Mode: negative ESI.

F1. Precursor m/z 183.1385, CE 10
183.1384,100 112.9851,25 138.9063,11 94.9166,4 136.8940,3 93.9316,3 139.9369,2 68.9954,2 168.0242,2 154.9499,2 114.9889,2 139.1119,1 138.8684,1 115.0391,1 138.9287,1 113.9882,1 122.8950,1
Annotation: Ion formula C11H19O2-; adduct and structure open. This scan alone may not settle the call.

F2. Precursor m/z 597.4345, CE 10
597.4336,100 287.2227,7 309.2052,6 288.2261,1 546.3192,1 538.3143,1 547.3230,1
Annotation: Tentative composition C32H62NaO8-. This ion alone may not settle the call.
Peaks: m/z 597.4336 C32H62NaO8- (precursor); m/z 309.2052 C16H30NaO4-; m/z 287.2227 C16H31O4-

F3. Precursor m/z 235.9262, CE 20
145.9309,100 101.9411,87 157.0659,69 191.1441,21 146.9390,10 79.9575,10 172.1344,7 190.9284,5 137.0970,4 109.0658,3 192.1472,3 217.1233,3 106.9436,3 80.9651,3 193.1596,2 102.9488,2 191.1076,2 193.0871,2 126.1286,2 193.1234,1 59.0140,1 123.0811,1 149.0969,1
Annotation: Likely inorganic or metal-containing ion.

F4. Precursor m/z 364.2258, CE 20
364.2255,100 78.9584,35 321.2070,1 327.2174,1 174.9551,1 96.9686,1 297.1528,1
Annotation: Tentatively the lipid SPBP 17:1;O2 (C17H36NO5P, [M-H]-).
Peaks: m/z 364.2255 C17H35NO5P- (precursor); m/z 78.9584 O3P-

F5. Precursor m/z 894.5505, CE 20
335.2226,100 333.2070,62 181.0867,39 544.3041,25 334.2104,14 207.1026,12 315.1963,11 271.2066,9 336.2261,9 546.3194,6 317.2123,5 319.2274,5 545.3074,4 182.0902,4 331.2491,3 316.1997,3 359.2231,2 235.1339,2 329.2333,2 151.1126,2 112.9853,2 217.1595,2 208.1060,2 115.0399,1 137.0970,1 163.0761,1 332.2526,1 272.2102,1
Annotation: [M-H]- of C48H82NO12P; a weak lead is CCCCCC(O)C=CC1C(O)CC(=O)C1CC=CCCCC(=O)OCC(COP(=O)([O-])OCC[N+](C)(C)C)OC(=O)CCCCCCCCCCc1oc(CCC)c(C)c1C or something close to it.
Peaks: m/z 546.3194 C27H49NO8P-; m/z 544.3041 C27H47NO8P-; m/z 335.2226 C20H31O4-; m/z 333.2070 C20H29O4-; m/z 319.2274 C20H31O3-; m/z 317.2123 C20H29O3-; m/z 315.1963 C20H27O3-; m/z 271.2066 C19H27O-; m/z 207.1026 C12H15O3-; m/z 181.0867 C10H13O3-

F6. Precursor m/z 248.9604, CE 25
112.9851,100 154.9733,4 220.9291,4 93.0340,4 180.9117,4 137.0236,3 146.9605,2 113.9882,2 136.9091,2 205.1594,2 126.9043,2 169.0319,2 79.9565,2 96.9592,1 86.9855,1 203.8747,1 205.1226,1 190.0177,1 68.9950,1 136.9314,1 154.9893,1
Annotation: Probably not a sample metabolite as such: salt cluster ion, C4O4F6Na-. This scan alone may not settle the call.

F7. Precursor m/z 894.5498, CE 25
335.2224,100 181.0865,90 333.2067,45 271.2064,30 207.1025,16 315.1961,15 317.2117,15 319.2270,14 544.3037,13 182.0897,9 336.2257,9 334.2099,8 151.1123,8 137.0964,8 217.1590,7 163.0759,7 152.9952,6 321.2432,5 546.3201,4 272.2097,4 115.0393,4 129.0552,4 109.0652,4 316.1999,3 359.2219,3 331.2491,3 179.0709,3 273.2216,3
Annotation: C48H81NO12P-; most likely C48H82NO12P as [M-H]-. No structure assigned.
Peaks: m/z 546.3201 C27H49NO8P-; m/z 544.3037 C27H47NO8P-; m/z 335.2224 C20H31O4-; m/z 333.2067 C20H29O4-; m/z 321.2432 C20H33O3-; m/z 319.2270 C20H31O3-; m/z 317.2117 C20H29O3-; m/z 315.1961 C20H27O3-; m/z 271.2064 C19H27O-; m/z 217.1590 C15H21O-; m/z 207.1025 C12H15O3-; m/z 181.0865 C10H13O3-; m/z 163.0759 C10H11O2-; m/z 152.9952 C3H6O5P-; m/z 151.1123 C10H15O-; m/z 137.0964 C9H13O-; m/z 115.0393 C5H7O3-

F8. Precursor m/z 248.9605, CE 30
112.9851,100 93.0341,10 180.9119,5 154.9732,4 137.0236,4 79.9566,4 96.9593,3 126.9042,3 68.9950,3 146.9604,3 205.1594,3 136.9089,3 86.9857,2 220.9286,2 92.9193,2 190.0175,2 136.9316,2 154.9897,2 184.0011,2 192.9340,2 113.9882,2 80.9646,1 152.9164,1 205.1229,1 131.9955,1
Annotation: Probably not a sample metabolite as such: salt cluster ion, C4O4F6Na-. This scan alone may not settle the call.

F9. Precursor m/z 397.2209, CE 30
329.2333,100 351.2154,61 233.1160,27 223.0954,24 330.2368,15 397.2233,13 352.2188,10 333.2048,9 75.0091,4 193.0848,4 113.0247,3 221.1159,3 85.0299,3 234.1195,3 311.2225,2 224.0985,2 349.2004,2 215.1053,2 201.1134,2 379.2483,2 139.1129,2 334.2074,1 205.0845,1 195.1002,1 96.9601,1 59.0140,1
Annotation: Tentative composition C21H33O7-.

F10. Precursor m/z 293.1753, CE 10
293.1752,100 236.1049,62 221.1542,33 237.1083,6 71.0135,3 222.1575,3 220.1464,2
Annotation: Tentative formulas, best first: C17H25O4-, score 0.83. Under C17H25O4-: fragment formulas: 221.1542 C14H21O2-, 71.0135 C3H3O2-. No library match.

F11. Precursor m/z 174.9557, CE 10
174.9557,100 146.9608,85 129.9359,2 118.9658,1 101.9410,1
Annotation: Likely inorganic or metal-containing ion.

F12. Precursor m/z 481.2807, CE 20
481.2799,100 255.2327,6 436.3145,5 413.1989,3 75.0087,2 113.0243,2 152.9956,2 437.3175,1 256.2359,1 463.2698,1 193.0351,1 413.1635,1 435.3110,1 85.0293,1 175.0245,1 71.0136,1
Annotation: Tentative composition C26H41O8-.
Peaks: m/z 481.2799 C26H41O8- (precursor); m/z 463.2698 C26H39O7- (loss of H2O); m/z 255.2327 C16H31O2-; m/z 193.0351 C6H9O7-; m/z 175.0245 C6H7O6-; m/z 113.0243 C5H5O3-; m/z 85.0293 C4H5O2-; m/z 75.0087 C2H3O3-; m/z 71.0136 C3H3O2-

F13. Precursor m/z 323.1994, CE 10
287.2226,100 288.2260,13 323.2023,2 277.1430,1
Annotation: Tentative composition C16H32ClO4-.
Ranked candidates for C16H32O4 [M+Cl]-: 0.18 10,16-dihydroxyhexadecanoic acid, O=C(O)CCCCCCCCC(O)CCCCCCO; 0.11 8,16-dihydroxyhexadecanoic acid, O=C(O)CCCCCCC(O)CCCCCCCCO; 0.06 7,16-dihydroxyhexadecanoic acid, O=C(O)CCCCCC(O)CCCCCCCCCO; 0.65 not listed
Peaks: m/z 323.2023 C16H32ClO4- (precursor); m/z 287.2226 C16H31O4- (loss of HCl)

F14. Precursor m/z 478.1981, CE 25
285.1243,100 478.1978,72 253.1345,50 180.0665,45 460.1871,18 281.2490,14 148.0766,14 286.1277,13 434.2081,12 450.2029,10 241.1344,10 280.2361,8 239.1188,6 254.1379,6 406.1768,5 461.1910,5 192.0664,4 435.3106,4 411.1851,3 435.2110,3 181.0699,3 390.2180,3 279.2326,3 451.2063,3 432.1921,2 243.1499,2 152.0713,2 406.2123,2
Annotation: [M-H]- of C26H29N3O6; a weak lead is C=CC1=C(C)C(=Cc2[nH]c(Cc3[nH]c(C=O)c(C)c3CCC(=O)O)c(CCC(=O)O)c2C)NC1=O or something close to it. Likely class: Tetrapyrroles and derivatives.
Ranked candidates for C26H29N3O6 [M-H]-: 0.07 C=CC1=C(C)C(=Cc2[nH]c(Cc3[nH]c(C=O)c(C)c3CCC(=O)O)c(CCC(=O)O)c2C)NC1=O; 0.04 C=CC1=C(C)C(=O)NC1=Cc1[nH]c(Cc2[nH]c(C=O)c(C)c2CCC(=O)O)c(CCC(=O)O)c1C; 0.89 not listed
Peaks: m/z 478.1978 C26H28N3O6- (precursor); m/z 460.1871 C26H26N3O5- (loss of H2O); m/z 450.2029 C25H28N3O5- (loss of CO); m/z 434.2081 C25H28N3O4- (loss of CO2); m/z 406.1768 C23H24N3O4- (loss of C3H4O2); m/z 285.1243 C16H17N2O3-; m/z 253.1345 C16H17N2O-; m/z 241.1344 C15H17N2O-; m/z 239.1188 C15H15N2O-; m/z 180.0665 C9H10NO3-; m/z 148.0766 C9H10NO-

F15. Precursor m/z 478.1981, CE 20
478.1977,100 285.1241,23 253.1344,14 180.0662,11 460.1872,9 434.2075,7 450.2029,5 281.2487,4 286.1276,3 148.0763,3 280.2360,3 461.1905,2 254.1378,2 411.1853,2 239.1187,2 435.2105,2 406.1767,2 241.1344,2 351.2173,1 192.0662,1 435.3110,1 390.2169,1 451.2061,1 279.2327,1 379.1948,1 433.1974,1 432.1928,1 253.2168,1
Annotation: [M-H]- of C26H29N3O6; a weak lead is C=CC1=C(C)C(=Cc2[nH]c(Cc3[nH]c(C=O)c(C)c3CCC(=O)O)c(CCC(=O)O)c2C)NC1=O or something close to it. Likely class: Tetrapyrroles and derivatives.
Ranked candidates for C26H29N3O6 [M-H]-: 0.07 C=CC1=C(C)C(=Cc2[nH]c(Cc3[nH]c(C=O)c(C)c3CCC(=O)O)c(CCC(=O)O)c2C)NC1=O; 0.04 C=CC1=C(C)C(=O)NC1=Cc1[nH]c(Cc2[nH]c(C=O)c(C)c2CCC(=O)O)c(CCC(=O)O)c1C; 0.89 not listed
Peaks: m/z 478.1977 C26H28N3O6- (precursor); m/z 460.1872 C26H26N3O5- (loss of H2O); m/z 450.2029 C25H28N3O5- (loss of CO); m/z 434.2075 C25H28N3O4- (loss of CO2); m/z 406.1767 C23H24N3O4- (loss of C3H4O2); m/z 390.2169 C24H28N3O2- (loss of C2O4); m/z 285.1241 C16H17N2O3-; m/z 253.1344 C16H17N2O-; m/z 241.1344 C15H17N2O-; m/z 239.1187 C15H15N2O-; m/z 192.0662 C10H10NO3-; m/z 180.0662 C9H10NO3-; m/z 148.0763 C9H10NO-

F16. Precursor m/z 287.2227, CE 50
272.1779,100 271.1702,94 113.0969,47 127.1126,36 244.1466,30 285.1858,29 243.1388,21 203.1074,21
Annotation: Tentative composition C16H31O4-.

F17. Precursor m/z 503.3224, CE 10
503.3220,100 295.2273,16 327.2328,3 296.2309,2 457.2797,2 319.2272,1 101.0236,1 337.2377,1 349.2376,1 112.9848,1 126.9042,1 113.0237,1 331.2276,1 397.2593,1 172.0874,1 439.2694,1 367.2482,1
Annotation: Precursor loses C2H6O to 457.2797. Low-mass fragments fit 101.0236 C4H5O3-. Formula: undetermined. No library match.

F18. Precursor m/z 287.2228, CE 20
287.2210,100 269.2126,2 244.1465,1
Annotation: Tentative composition C16H31O4-. This scan alone may not settle the call.
Peaks: m/z 287.2210 C16H31O4- (precursor); m/z 269.2126 C16H29O3- (loss of H2O)

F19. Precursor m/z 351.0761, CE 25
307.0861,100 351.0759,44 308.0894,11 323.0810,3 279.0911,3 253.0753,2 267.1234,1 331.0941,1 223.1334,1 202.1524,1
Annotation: Precursor loses CO2 to 307.0861. Tentative formulas, best first: C13H21O7P2-, score 0.52; C13H19O9S-, score 0.15. The first would be C13H22O7P2 as [M-H]-. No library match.

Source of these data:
Source given for the study: Homo sapiens
Dataset: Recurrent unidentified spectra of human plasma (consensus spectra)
